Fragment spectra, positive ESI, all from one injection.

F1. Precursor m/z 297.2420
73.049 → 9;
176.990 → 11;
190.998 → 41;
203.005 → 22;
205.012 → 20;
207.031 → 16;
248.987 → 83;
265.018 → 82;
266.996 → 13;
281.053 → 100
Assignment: Likely siloxane background ion. Estimated probability 0.95. tR 19.2 min.

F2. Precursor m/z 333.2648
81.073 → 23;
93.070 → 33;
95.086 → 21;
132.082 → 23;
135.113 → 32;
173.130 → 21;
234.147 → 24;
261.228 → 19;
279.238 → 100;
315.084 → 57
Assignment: Low-mass fragments fit 132.082 C9H10N+, 95.086 C7H11+, 93.070 C7H9+. tR 18.9 min.

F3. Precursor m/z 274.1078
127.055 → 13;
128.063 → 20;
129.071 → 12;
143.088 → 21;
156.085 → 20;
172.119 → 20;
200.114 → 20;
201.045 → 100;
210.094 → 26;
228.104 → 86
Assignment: Best ion formula, uncertain: C15H16NO4+. Much of the strong signal is not assigned to this ion. tR 18.6 min.

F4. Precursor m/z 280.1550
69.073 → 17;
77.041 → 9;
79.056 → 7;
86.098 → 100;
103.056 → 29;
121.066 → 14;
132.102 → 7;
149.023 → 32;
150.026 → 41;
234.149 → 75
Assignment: Best ion formula, uncertain: C15H22NO4+. Class: Carboxylic acids and derivatives. Estimated probability 0.83. tR 19.2 min.
Assigned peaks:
- 86.098 = C5H12N+ loss of C10H10O4
- 121.066 = C8H9O+ loss of C7H13NO3
- 132.102 = C6H14NO2+ loss of C9H8O2
- 149.023 = C8H5O3+ loss of C7H17NO
- 234.149 = C14H20NO2+ loss of CH2O2

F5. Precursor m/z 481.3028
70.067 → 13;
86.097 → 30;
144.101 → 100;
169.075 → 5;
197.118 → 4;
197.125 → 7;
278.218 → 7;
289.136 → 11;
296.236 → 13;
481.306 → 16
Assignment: Best ion formula, uncertain: C24H41N4O6+. Estimated probability 0.64. tR 18.8 min.
Assigned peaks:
- 86.097 = C5H12N+
- 144.101 = C7H14NO2+
- 197.118 = C11H17O3+
- 197.125 = C5H17N4O4+
- 481.306 = precursor

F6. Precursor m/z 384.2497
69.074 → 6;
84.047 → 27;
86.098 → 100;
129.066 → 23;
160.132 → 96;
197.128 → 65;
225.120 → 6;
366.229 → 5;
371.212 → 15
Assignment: Best ion formula, uncertain: C19H34N3O5+. Estimated probability 0.87. tR 18.9 min.
Assigned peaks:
- 86.098 = C5H12N+
- 129.066 = C5H9N2O2+
- 160.132 = C8H18NO2+
- 197.128 = C10H17N2O2+ loss of C9H17NO3

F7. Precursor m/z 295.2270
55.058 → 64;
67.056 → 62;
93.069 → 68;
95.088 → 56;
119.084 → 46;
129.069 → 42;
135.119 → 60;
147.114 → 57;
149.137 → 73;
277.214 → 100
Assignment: Composition C18H31O3+; not identified further. Much of the strong signal is not assigned to this ion. tR 19.2 min.

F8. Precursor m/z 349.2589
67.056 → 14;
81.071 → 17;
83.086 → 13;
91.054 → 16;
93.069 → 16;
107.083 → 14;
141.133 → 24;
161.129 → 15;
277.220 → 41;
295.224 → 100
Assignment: Best ion formula, uncertain: C18H37O6+. The call may need more than this one scan. tR 18.6 min.

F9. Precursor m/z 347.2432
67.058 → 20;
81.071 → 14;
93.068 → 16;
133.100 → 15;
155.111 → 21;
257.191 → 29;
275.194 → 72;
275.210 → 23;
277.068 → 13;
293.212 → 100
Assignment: Likely formula C18H34O6 ([M+H]+, ion C18H35O6+). Much of the strong signal is not assigned to this ion. tR 18.8 min.

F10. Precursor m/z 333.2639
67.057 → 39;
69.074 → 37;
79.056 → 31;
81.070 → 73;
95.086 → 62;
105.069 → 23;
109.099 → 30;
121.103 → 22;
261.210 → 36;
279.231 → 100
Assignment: Neutral losses: 3 H2O to 279.231. Candidate ion formulas, none certain: C18H37O5+ (score 0.50, explains 48%). Top candidate: [M+H]+ of C18H36O5. Under C18H37O5+: fragments: 279.231 C18H31O2+, 105.069 C8H9+, 95.086 C7H11+, 81.070 C6H9+. tR 19.2 min.

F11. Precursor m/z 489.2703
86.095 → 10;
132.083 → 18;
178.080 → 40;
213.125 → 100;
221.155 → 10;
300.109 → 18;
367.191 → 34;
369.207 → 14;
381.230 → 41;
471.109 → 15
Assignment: Low-mass fragments fit 86.095 C5H12N+. tR 19.0 min.

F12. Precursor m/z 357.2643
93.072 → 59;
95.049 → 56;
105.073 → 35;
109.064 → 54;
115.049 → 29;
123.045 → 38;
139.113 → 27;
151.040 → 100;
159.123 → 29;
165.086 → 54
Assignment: Best ion formula, uncertain: C20H37O5+. tR 18.7 min.

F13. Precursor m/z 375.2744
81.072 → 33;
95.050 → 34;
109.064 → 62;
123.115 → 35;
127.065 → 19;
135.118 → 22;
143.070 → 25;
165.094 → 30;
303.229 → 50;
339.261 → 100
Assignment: Best ion formula, uncertain: C20H39O6+. A better scan would help confirm this. tR 18.6 min.

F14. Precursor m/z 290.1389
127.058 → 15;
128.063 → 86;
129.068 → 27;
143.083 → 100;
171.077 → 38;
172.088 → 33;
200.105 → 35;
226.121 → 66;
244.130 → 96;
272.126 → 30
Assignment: Likely formula C16H19NO4 ([M+H]+, ion C16H20NO4+). tR 18.5 min.

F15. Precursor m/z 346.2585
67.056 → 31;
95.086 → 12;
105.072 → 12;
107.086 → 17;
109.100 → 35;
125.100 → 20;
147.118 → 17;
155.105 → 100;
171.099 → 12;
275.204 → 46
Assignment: Composition C18H36NO5+; not identified further. A better scan would help confirm this. tR 18.9 min.

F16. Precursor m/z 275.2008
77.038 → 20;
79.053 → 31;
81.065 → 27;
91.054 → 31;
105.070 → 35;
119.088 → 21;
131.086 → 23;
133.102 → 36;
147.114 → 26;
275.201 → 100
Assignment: Composition C18H27O2+; not identified further. tR 19.1 min.

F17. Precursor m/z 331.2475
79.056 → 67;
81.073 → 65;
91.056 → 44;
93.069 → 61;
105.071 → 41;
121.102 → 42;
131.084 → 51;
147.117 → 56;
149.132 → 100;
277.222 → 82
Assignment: Composition C18H35O5+; not identified further. A better scan would help confirm this. Much of the strong signal is not assigned to this ion. tR 19.3 min.

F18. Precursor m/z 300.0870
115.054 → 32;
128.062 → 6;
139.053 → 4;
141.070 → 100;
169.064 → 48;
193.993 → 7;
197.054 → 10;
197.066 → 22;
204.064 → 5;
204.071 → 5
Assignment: Best ion formula, uncertain: C16H14NO5+. Estimated probability 0.82. tR 18.5 min.
Assigned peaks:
- 115.054 = C9H7+ loss of C7H7NO5
- 141.070 = C11H9+ loss of C5H5NO5

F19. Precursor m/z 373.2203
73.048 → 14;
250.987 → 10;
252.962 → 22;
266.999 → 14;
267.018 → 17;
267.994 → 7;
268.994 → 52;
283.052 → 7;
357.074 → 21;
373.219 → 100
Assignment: Unassigned. tR 19.3 min.

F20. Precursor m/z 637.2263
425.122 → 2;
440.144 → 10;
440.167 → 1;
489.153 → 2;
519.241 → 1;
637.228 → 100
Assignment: Likely formula C32H38O12 ([M+Na]+, ion C32H38NaO12+). Class: Furanoid lignans. Estimated probability 0.71. tR 18.9 min.
Ranked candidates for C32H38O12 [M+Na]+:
- buddlenol C, COc1cc(C(O)C(CO)Oc2c(OC)cc(C3OCC4C(c5cc(OC)c(O)c(OC)c5)OCC34)cc2OC)ccc1O 26%
- COc1cc(C(O)C(CO)Oc2c(OC)cc(C3OC(c4cc(OC)c(O)c(OC)c4)C4COCC34)cc2OC)ccc1O 12%
- COc1ccc(C(O)C(CO)Oc2c(OC)cc(C3OCC4C(c5cc(OC)c(O)c(OC)c5)OCC34)cc2OC)cc1O 9%
- COc1cc(C2OCC3C(c4cc(OC)c(OC(CO)C(O)c5cccc(O)c5OC)c(OC)c4)OCC23)cc(OC)c1O 9%
- something else 44%
Assigned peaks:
- 489.153 = C26H26NaO8+ loss of C6H12O4
- 519.241 = C31H35O7+ loss of CH3NaO5
- 637.228 = precursor

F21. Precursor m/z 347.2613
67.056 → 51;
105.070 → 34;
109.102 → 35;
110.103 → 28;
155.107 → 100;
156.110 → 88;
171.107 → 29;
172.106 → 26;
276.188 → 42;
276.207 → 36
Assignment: Low-mass fragments fit 109.102 C8H13+, 105.070 C8H9+. tR 18.9 min.

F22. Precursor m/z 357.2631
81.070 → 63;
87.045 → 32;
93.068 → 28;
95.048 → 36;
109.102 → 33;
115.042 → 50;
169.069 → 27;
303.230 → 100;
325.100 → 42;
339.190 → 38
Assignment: Composition C20H37O5+; not identified further. Much of the strong signal is not assigned to this ion. tR 19.3 min.

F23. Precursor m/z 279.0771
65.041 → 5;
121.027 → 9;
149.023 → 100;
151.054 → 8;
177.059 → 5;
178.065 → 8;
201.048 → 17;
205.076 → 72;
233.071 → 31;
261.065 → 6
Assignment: Neutral losses: CH2O2 to 233.071, C2H2O3 to 205.076. tR 18.9 min.

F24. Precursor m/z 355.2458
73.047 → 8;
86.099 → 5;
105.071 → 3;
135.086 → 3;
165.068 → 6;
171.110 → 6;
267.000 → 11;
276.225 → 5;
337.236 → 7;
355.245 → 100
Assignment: Neutral losses: H2O to 337.236. Low-mass fragments fit 105.071 C8H9+. tR 19.2 min.

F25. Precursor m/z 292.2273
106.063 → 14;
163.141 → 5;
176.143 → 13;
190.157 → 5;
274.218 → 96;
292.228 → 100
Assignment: Neutral losses: H2O to 274.218. Candidate ion formulas, none certain: C18H30NO2+ (score 0.95, explains 45%). Top candidate: [M+H]+ of C18H29NO2. Under C18H30NO2+: peaks explained: 274.218 C18H28NO+, 176.143 C12H18N+. tR 18.8 min.

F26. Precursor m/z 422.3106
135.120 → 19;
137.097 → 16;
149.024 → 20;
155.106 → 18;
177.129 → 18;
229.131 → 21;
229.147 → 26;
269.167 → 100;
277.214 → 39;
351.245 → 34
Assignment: No annotation. tR 19.2 min.

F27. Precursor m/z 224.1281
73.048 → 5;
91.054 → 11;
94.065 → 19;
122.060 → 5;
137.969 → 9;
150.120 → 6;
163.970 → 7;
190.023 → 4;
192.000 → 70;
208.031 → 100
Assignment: Best ion formula, uncertain: C12H18NO3+. The call may need more than this one scan. Much of the strong signal is not assigned to this ion. tR 19.3 min.

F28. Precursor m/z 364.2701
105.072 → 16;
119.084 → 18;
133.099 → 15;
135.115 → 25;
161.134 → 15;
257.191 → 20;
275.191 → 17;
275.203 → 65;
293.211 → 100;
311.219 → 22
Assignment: Best ion formula, uncertain: C18H38NO6+. This ion alone may not settle the call. tR 18.8 min.

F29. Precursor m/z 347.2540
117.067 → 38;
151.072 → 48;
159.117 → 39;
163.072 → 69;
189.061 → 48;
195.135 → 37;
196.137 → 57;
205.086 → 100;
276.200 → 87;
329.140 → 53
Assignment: Low-mass fragments fit 159.117 C12H15+. tR 19.1 min.

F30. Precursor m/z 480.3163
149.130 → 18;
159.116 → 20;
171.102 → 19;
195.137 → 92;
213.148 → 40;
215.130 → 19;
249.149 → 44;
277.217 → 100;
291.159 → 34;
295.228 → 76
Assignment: Likely formula C23H42O9 ([M+NH4]+, ion C23H46NO9+). tR 18.9 min.

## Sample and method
Source given for the study: vinegar
Mass spectrometer: Agilent 5977B,  TripleTOF5600
Material: commercial vinegar
Project: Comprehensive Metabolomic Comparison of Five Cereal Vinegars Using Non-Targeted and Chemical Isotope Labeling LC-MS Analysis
